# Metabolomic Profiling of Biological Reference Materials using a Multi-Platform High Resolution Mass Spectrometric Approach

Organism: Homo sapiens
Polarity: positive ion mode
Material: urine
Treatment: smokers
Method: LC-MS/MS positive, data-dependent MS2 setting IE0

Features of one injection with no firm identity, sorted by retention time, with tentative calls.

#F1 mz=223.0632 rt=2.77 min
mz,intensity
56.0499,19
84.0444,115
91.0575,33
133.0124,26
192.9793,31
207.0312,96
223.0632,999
Likely metal adduct ion. A better scan would help confirm this.

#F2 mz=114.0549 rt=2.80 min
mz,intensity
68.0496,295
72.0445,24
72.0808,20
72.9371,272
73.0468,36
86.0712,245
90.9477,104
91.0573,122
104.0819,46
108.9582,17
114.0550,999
Ion formula C5H8NO2+; adduct and structure open.

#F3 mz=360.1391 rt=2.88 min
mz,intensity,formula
56.0498,999,C3H6N+
96.0445,36,
139.0501,66,C6H7N2O2+
223.0485,30,
223.0710,755,C10H11N2O4+
224.1023,50,C10H14N3O3+
240.0980,80,C10H14N3O4+
241.0814,46,C10H13N2O5+
253.0815,136,C11H13N2O5+
259.0920,102,C10H15N2O6+
270.1082,619,C11H16N3O5+
277.0811,67,C13H13N2O5+
294.1079,222,C13H16N3O5+
307.0912,185,C14H15N2O6+
324.1187,277,C14H18N3O6+
342.1279,43,
343.1133,33,
360.1405,312,precursor
[M+H]+ of C14H21N3O8; a weak lead is Cn1cc(C2OC(CO)C(O)C2O)c(=O)n(CCC(N)C(=O)O)c1=O or something close to it.
Possible structures for C14H21N3O8 [M+H]+ (probability): Cn1cc(C2OC(CO)C(O)C2O)c(=O)n(CCC(N)C(=O)O)c1=O: 18%; CC1(c2c[nH]c(=O)n(CCC(N)C(=O)O)c2=O)OC(CO)C(O)C1O: 8%; CC1(C2OC(CO)C(O)C2O)C=NC(=O)N(CCC(N)C(=O)O)C1=O: 7%; not listed: 67%

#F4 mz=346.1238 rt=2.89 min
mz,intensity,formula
56.0497,260,C3H6N+
168.0767,127,C7H10N3O2+
197.0556,136,C8H9N2O4+
214.0820,999,C8H12N3O4+
346.1241,136,precursor
[M+H]+ of C13H19N3O8; best candidate, uncertain: 3-(3-amino-3-carboxypropyl)uridine, NC(CCn1c(=O)ccn(C2OC(CO)C(O)C2O)c1=O)C(=O)O.
Possible structures for C13H19N3O8 [M+H]+ (probability): 3-(3-amino-3-carboxypropyl)uridine, NC(CCn1c(=O)ccn(C2OC(CO)C(O)C2O)c1=O)C(=O)O: 66%; not listed: 34%

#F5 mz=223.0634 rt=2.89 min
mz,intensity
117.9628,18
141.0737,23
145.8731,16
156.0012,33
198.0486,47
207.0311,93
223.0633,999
Likely siloxane background ion.

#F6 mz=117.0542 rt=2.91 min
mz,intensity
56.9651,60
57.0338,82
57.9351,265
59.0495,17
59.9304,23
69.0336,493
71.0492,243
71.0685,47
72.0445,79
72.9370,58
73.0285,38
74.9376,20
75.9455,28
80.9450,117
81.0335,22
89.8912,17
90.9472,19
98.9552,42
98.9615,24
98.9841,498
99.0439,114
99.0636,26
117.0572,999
Neutral losses: H2O to 99.0439, CH2O2 to 71.0492, C2H4O2 to 57.0338. By mass alone: 99.0439 C5H7O2+, 73.0285 C3H5O2+, 72.0445 C3H6NO+, 71.0492 C4H7O+, 69.0336 C4H5O+, 57.0338 C3H5O+.

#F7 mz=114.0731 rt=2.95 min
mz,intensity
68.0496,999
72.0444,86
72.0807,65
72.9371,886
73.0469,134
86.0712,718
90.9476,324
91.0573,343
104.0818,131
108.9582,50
Unknown.

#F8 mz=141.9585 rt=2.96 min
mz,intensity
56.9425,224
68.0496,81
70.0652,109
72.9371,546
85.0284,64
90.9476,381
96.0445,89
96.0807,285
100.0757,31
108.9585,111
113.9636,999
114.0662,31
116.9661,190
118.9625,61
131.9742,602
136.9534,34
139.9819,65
Likely inorganic or metal-containing ion.

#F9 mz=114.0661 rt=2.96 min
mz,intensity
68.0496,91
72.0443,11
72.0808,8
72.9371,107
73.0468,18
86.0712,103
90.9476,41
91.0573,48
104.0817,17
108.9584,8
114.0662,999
Tentative composition C4H8N3O+.

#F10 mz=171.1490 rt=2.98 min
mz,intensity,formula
55.0545,21,
72.0444,280,C3H6NO+
83.0855,80,C6H11+
84.0443,321,C4H6NO+
89.0709,550,C3H9N2O+
100.0758,22,
125.0347,17,
125.0708,25,
126.0379,28,
130.0499,483,
154.0329,22,
154.0863,40,
171.1491,999,precursor
[M+H]+ of C9H18N2O; a weak lead is 3-Cyclohexyl-1,1-dimethylurea, CN(C)C(=O)NC1CCCCC1 or something close to it.
Possible structures for C9H18N2O [M+H]+ (probability): 3-Cyclohexyl-1,1-dimethylurea, CN(C)C(=O)NC1CCCCC1: 30%; not listed: 70%

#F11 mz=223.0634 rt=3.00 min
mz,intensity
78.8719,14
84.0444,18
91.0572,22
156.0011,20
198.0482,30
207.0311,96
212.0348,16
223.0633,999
Likely siloxane background ion.

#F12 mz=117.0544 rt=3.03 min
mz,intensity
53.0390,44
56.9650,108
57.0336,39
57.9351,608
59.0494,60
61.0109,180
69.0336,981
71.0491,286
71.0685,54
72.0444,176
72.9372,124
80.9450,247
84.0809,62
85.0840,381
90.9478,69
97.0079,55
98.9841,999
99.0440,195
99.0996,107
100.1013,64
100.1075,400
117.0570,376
Likely formula C5H8O3 ([M+H]+, ion C5H9O3+).

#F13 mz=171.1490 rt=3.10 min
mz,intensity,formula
55.0544,16,
72.0444,281,C3H6NO+
83.0854,66,C6H11+
84.0446,18,
85.0762,20,
89.0709,535,C3H9N2O+
100.0756,16,
125.0711,31,
130.0496,19,
153.0549,16,
153.1023,42,
171.1491,999,precursor
Likely formula C9H18N2O ([M+H]+, ion C9H19N2O+).
Possible structures for C9H18N2O [M+H]+ (probability): 3-Cyclohexyl-1,1-dimethylurea, CN(C)C(=O)NC1CCCCC1: 27%; not listed: 73%

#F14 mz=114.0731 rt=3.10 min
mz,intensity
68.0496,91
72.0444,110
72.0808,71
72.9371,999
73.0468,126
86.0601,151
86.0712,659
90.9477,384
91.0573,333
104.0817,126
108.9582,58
No confident match or formula.

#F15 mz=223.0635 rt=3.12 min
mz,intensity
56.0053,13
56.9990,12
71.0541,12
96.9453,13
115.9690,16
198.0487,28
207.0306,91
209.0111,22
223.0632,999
Likely siloxane background ion. A better scan would help confirm this.
